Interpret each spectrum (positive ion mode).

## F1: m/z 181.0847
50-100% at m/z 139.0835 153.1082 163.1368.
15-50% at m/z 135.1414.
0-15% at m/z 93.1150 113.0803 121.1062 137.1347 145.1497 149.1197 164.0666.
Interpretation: Tentative composition C10H13O3+. A better scan would help confirm this. Much of the strong signal is not assigned to this ion. RT = 11.3 min

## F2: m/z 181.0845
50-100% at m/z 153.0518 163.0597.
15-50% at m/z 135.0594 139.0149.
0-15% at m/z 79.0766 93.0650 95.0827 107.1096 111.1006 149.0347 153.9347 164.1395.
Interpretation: Tentative composition C10H13O3+. A better scan would help confirm this. Much of the strong signal is not assigned to this ion. RT = 11.1 min

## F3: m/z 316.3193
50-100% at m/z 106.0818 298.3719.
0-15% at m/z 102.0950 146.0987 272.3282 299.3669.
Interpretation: Tentative composition C19H42NO2+. A better scan would help confirm this. Much of the strong signal is not assigned to this ion. RT = 11.3 min

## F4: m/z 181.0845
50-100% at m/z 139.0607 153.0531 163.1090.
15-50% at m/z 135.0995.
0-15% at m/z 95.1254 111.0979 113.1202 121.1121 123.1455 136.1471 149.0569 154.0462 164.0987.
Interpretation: Tentative composition C10H13O3+. A better scan would help confirm this. Much of the strong signal is not assigned to this ion. RT = 11.2 min

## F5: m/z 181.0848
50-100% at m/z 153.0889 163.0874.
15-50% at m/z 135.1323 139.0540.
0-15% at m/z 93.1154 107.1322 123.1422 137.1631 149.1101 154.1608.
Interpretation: Tentative composition C10H13O3+. A better scan would help confirm this. Much of the strong signal is not assigned to this ion. RT = 11.3 min

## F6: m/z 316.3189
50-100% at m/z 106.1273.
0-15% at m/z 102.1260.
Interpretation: Tentative composition C19H42NO2+. A better scan would help confirm this. Much of the strong signal is not assigned to this ion. RT = 11.2 min

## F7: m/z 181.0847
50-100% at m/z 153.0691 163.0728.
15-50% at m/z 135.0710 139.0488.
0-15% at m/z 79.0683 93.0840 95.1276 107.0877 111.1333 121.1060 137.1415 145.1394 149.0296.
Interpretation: Tentative composition C10H13O3+. A better scan would help confirm this. Much of the strong signal is not assigned to this ion. RT = 11.2 min

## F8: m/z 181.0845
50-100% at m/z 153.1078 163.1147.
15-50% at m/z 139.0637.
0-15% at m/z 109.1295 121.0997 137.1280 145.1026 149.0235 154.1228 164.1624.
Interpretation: Tentative composition C10H13O3+. A better scan would help confirm this. Much of the strong signal is not assigned to this ion. RT = 11.2 min

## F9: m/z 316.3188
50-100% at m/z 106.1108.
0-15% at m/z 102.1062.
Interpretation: Tentative composition C19H42NO2+. A better scan would help confirm this. Much of the strong signal is not assigned to this ion. RT = 11.2 min

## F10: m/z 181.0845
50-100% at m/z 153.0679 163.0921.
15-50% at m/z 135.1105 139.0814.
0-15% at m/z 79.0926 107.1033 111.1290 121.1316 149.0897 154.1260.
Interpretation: Tentative composition C10H13O3+. A better scan would help confirm this. Much of the strong signal is not assigned to this ion. RT = 11.2 min

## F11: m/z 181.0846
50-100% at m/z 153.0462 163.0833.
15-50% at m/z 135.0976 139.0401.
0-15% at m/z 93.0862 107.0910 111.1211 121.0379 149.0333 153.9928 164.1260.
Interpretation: Tentative composition C10H13O3+. A better scan would help confirm this. Much of the strong signal is not assigned to this ion. RT = 11.2 min

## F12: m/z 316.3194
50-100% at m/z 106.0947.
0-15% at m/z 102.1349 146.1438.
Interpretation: Tentative composition C19H42NO2+. A better scan would help confirm this. Much of the strong signal is not assigned to this ion. RT = 11.3 min

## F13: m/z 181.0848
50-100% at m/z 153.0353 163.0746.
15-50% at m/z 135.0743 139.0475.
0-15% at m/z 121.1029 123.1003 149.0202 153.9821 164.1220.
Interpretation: Tentative composition C10H13O3+. A better scan would help confirm this. Much of the strong signal is not assigned to this ion. RT = 11.3 min

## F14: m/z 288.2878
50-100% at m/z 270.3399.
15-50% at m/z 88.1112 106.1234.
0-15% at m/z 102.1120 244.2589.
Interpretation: Tentative composition C17H38NO2+. A better scan would help confirm this. Much of the strong signal is not assigned to this ion. RT = 11.2 min

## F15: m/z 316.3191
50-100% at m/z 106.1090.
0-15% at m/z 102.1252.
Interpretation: Tentative composition C19H42NO2+. A better scan would help confirm this. Much of the strong signal is not assigned to this ion. RT = 11.2 min

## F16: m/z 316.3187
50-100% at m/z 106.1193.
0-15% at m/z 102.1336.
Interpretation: Tentative composition C19H42NO2+. A better scan would help confirm this. Much of the strong signal is not assigned to this ion. RT = 11.2 min

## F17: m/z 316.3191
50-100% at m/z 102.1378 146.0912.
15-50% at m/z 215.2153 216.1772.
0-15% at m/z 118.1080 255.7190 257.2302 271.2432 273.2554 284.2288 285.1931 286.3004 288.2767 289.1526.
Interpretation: Tentative composition C19H42NO2+. A better scan would help confirm this. Much of the strong signal is not assigned to this ion. RT = 11.3 min

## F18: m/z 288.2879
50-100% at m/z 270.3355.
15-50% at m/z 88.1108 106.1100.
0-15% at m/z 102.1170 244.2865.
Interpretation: Tentative composition C17H38NO2+. A better scan would help confirm this. Much of the strong signal is not assigned to this ion. RT = 11.2 min

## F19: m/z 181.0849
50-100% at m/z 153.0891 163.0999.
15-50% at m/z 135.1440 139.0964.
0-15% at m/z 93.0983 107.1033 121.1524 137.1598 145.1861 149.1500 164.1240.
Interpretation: Tentative composition C10H13O3+. A better scan would help confirm this. Much of the strong signal is not assigned to this ion. RT = 11.3 min

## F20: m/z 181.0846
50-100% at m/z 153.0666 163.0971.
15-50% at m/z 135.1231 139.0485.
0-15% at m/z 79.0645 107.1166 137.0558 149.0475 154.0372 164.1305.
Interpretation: Tentative composition C10H13O3+. A better scan would help confirm this. Much of the strong signal is not assigned to this ion. RT = 11.2 min

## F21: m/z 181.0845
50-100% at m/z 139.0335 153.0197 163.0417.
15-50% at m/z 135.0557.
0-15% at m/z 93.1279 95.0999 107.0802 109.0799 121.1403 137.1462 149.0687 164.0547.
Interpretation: Tentative composition C10H13O3+. A better scan would help confirm this. Much of the strong signal is not assigned to this ion. RT = 11.2 min

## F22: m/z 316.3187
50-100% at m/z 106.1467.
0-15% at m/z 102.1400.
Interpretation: Tentative composition C19H42NO2+. A better scan would help confirm this. Much of the strong signal is not assigned to this ion. RT = 11.2 min

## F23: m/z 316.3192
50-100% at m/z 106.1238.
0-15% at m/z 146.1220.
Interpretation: Tentative composition C19H42NO2+. A better scan would help confirm this. Much of the strong signal is not assigned to this ion. RT = 11.3 min

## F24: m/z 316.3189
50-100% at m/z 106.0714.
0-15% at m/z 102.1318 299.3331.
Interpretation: Tentative composition C19H42NO2+. A better scan would help confirm this. Much of the strong signal is not assigned to this ion. RT = 11.2 min

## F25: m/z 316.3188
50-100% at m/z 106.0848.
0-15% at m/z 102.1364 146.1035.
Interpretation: Tentative composition C19H42NO2+. A better scan would help confirm this. RT = 11.2 min

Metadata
Organism or sample type: Homo sapiens
Mass spectrometer: LTQ Orbitrap Velos (Thermo Scientific)
Run details: material: maternal plasma
Data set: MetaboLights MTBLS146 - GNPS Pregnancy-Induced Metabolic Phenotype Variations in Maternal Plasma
